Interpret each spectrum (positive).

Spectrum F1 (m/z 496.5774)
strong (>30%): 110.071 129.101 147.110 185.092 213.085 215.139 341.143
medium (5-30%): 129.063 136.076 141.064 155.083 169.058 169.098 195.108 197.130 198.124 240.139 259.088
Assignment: No annotation. RT 183 s.

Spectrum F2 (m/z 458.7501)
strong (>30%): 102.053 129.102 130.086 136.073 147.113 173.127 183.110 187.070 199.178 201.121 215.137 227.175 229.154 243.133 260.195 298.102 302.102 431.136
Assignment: By mass alone: 102.053 C4H8NO2+. RT 193 s.

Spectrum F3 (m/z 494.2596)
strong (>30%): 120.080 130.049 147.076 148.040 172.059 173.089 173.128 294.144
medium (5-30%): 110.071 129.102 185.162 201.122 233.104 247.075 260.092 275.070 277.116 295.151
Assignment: Tentative composition C23H36N5O7+. RT 205 s.
Peak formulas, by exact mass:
110.071: C5H8N3+
120.080: C8H10N+
130.049: C5H8NO3+
147.076: C5H11N2O3+
172.059: C7H10NO4+
173.128: C8H17N2O2+
201.122: C9H17N2O3+
233.104: C13H15NO3+•
247.075: C17H11O2+
277.116: C14H17N2O4+
294.144: C14H20N3O4+

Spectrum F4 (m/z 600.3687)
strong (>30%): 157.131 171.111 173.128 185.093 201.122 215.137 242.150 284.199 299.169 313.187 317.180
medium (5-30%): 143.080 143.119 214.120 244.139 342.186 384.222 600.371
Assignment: By mass alone: 143.080 C6H11N2O2+. RT 209 s.

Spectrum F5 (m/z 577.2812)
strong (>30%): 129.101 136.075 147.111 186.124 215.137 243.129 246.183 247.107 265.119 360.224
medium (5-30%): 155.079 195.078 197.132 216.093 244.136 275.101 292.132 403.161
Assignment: By mass alone: 147.111 C6H15N2O2+. RT 217 s.

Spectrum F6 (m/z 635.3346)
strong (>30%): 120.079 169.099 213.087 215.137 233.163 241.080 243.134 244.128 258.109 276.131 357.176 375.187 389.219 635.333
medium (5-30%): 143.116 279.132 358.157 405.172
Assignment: Unassigned. RT 221 s.

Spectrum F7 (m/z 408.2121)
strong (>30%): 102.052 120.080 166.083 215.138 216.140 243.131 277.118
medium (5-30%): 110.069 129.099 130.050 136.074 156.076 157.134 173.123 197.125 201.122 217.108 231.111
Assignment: Ion C20H30N3O6+, likely [M+H]+ of C20H29N3O6; structure open. RT 234 s.
Candidates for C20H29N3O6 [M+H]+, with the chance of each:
Glu-Ile-Phe, CCC(C)C(NC(=O)C(N)CCC(=O)O)C(=O)NC(Cc1ccccc1)C(=O)O 23%
Glu-Leu-Phe, CC(C)CC(NC(=O)C(N)CCC(=O)O)C(=O)NC(Cc1ccccc1)C(=O)O 9%
Leu-Glu-Phe, CC(C)CC(N)C(=O)NC(CCC(=O)O)C(=O)NC(Cc1ccccc1)C(=O)O 7%
none of these 61%
Peak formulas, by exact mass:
120.080: C8H10N+
130.050: C5H8NO3+
136.074: C8H10NO+
156.076: C6H10N3O2+
201.122: C9H17N2O3+
215.138: C10H19N2O3+
217.108: C13H15NO2+•
231.111: C13H15N2O2+
243.131: C11H19N2O4+
277.118: C14H17N2O4+

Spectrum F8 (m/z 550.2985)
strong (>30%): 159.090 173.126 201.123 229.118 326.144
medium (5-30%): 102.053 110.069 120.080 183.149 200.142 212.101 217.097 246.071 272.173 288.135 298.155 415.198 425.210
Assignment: By mass alone: 159.090 C10H11N2+, 120.080 C8H10N+. Possible markers: 159.090 (tryptophan immonium), 120.080 (phenylalanine immonium). RT 237 s.

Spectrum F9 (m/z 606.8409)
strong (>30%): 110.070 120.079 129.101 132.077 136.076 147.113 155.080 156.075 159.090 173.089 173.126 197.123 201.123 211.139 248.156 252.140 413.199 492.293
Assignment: By mass alone: 136.076 C8H10NO+, 110.070 C5H8N3+. Possible markers: 136.076 (tyrosine immonium), 110.070 (histidine immonium). RT 239 s.

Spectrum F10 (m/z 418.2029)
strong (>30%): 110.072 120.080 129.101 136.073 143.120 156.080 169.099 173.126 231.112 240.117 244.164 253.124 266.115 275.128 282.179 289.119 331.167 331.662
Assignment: By mass alone: 156.080 C11H10N+, 120.080 C8H10N+. Possible markers: 120.080 (phenylalanine immonium). RT 245 s.

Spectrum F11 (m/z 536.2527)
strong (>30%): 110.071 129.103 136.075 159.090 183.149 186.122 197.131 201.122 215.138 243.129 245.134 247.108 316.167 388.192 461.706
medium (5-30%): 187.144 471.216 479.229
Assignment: Not annotated. RT 252 s.

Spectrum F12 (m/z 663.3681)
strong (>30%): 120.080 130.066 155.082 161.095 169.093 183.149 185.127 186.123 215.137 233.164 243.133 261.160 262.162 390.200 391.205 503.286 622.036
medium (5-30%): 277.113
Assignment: By mass alone: 120.080 C8H10N+. Possible markers: 120.080 (phenylalanine immonium). RT 258 s.

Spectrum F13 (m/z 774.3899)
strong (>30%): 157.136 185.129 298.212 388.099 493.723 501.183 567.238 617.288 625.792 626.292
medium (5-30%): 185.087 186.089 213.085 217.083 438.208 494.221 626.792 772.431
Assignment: Unassigned. RT 266 s.

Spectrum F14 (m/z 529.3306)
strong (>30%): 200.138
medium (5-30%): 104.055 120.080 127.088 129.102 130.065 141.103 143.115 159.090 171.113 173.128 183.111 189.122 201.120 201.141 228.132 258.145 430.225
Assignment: By mass alone: 130.065 C9H8N+, 120.080 C8H10N+. Possible markers: 130.065 (indole methylene), 120.080 (phenylalanine immonium). RT 269 s.

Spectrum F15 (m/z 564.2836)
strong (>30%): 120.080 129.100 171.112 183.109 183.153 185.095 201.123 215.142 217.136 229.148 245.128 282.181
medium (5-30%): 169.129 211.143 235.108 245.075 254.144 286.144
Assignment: By mass alone: 120.080 C8H10N+. Possible markers: 120.080 (phenylalanine immonium). RT 273 s.

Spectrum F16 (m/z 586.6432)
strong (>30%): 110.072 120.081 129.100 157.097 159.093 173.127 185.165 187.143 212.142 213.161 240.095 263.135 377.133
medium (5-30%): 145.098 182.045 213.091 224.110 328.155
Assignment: By mass alone: 120.081 C8H10N+. Possible markers: 120.081 (phenylalanine immonium). RT 279 s.

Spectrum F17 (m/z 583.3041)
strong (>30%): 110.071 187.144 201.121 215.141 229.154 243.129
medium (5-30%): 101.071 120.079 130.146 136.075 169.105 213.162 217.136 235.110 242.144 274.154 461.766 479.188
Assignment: By mass alone: 101.071 C4H9N2O+. RT 293 s.

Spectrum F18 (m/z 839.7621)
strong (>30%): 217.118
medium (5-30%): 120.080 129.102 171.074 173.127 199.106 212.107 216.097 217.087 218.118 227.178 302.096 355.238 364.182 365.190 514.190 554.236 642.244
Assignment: By mass alone: 120.080 C8H10N+. RT 328 s.

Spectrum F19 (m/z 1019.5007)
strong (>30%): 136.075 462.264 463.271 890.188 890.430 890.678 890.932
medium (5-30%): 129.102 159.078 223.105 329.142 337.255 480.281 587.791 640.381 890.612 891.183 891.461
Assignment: Unassigned. RT 344 s.

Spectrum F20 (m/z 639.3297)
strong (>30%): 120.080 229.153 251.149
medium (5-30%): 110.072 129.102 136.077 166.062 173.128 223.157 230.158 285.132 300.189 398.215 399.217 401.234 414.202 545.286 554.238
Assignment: By mass alone: 120.080 C8H10N+. Possible markers: 120.080 (phenylalanine immonium). RT 355 s.

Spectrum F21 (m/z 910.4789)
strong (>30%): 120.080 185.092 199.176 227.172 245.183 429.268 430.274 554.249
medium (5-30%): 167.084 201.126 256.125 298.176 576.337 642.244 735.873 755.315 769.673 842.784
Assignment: By mass alone: 120.080 C8H10N+. Possible markers: 120.080 (phenylalanine immonium). RT 362 s.

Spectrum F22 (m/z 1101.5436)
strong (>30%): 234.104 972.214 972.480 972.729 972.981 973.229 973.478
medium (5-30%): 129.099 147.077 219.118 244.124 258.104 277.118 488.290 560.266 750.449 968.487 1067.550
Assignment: Mass differences fit H2S to 1067.550. RT 370 s.

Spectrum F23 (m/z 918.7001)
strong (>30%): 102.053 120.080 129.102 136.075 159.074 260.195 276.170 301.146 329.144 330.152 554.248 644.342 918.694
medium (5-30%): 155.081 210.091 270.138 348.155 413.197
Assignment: By mass alone: 120.080 C8H10N+, 102.053 C4H8NO2+. Possible markers: 120.080 (phenylalanine immonium). RT 373 s.

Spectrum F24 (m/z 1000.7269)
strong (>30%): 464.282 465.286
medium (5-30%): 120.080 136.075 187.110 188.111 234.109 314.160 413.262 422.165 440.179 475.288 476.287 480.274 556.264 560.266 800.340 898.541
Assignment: By mass alone: 136.075 C8H10NO+, 120.080 C8H10N+. Possible markers: 136.075 (tyrosine immonium), 120.080 (phenylalanine immonium). RT 384 s.

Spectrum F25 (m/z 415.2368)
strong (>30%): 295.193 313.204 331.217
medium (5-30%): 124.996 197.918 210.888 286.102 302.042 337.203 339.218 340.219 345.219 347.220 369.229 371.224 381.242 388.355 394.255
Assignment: Tentative formulas, best first: C19H35N4O4S+, score 0.13. Mass differences fit CH2O2 to 369.229. RT 632 s.

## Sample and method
Source: Mus musculus
Acquired on: maXis
Preparation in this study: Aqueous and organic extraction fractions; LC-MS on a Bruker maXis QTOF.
Extract: aqueous
Study: Mouse dataset
Keywords: Mouse
